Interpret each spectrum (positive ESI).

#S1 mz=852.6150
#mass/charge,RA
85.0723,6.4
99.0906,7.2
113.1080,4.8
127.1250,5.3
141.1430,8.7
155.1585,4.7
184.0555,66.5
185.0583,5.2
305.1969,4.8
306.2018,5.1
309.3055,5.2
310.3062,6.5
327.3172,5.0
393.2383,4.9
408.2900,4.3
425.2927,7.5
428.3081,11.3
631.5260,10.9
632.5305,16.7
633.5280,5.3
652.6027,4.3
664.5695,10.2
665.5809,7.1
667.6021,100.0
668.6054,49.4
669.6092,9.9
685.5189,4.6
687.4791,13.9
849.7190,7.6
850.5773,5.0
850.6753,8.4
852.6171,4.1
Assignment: Best ion formula, uncertain: C48H87NO9P+. tR 569 s.

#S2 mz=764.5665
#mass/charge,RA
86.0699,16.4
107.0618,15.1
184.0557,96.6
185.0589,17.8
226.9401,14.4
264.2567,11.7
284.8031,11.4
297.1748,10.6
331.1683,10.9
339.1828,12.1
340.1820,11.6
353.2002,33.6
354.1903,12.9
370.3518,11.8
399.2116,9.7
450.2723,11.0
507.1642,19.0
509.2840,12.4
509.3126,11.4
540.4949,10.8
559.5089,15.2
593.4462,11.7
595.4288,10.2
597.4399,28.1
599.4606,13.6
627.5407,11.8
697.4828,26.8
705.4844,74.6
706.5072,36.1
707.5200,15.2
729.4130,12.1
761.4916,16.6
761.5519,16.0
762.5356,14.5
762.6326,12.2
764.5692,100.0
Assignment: Ion formula C42H79NNaO9+; adduct and structure open. Another ion of the same compound would help confirm this. tR 582 s.

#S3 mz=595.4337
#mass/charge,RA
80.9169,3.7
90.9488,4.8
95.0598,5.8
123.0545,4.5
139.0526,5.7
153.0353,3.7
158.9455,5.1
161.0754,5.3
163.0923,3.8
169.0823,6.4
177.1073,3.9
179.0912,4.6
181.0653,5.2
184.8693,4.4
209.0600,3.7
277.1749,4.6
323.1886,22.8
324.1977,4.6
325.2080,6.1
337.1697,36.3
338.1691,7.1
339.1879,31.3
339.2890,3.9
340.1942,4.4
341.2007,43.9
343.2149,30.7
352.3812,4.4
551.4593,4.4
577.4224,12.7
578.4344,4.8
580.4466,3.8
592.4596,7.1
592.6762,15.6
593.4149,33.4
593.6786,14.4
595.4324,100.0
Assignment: Neutral losses: H2O to 577.4224. Low-mass fragments fit 95.0598 C5H7N2+. tR 589 s.

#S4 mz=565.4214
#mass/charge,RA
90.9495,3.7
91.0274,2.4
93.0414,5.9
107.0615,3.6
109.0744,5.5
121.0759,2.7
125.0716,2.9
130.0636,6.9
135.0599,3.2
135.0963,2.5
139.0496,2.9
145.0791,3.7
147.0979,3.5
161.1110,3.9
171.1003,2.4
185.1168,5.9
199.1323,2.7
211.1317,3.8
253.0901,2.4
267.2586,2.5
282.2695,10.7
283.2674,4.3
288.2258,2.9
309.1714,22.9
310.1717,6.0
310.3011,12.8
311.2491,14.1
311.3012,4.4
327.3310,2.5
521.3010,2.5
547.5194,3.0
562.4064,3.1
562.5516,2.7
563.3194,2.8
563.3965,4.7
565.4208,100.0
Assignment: Low-mass fragments fit 139.0496 C6H7N2O2+, 121.0759 C7H9N2+. tR 590 s.

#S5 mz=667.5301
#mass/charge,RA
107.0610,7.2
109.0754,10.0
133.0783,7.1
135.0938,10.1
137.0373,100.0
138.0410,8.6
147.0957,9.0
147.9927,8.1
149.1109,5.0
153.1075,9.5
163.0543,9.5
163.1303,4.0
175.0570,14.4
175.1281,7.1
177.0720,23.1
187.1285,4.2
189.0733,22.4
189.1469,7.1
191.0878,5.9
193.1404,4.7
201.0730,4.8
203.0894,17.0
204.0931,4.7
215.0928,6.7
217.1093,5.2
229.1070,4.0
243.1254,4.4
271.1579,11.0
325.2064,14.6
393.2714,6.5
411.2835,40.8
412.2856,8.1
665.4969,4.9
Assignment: Low-mass fragments fit 109.0754 C6H9N2+, 107.0610 C6H7N2+. tR 593 s.

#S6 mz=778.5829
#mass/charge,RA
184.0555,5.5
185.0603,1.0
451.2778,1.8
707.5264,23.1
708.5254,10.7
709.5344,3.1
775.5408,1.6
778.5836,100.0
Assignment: Best ion formula, uncertain: C43H81NNaO9+. Another ion of the same compound would help confirm this. tR 593 s.

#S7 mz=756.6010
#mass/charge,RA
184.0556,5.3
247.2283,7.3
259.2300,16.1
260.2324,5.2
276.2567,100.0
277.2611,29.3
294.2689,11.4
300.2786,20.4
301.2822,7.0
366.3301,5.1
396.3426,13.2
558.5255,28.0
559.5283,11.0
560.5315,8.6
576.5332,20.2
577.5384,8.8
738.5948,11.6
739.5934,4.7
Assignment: Best ion formula, uncertain: C43H82NO9+. This scan alone may not settle the call. Some main peaks are unassigned, so the spectrum may be mixed. tR 593 s.

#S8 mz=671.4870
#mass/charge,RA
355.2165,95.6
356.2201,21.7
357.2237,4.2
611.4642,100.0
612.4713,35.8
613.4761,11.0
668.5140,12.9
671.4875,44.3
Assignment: [M+Na]+ of C39H68O7; a weak lead is Uvaricin, CCCCCCCCCCC(OC(C)=O)C1CCC(C2CCC(C(O)CCCCCCCCCCCCC3=CC(C)OC3=O)O2)O1 or something close to it. tR 601 s.

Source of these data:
Species: Sarcophyton glaucum
Mass spectrometer: maXis
Genotype: clade F
Method: C18 reverse phase, ESI positive, maXis
Latitude and longitude as deposited: 7.18 N, 134.36 E
Material: soft coral tissue, dried
Extract: dichloromethane-methanol (1:1)
Project: Sarcophyton coral samples from Palau
Keywords: coral
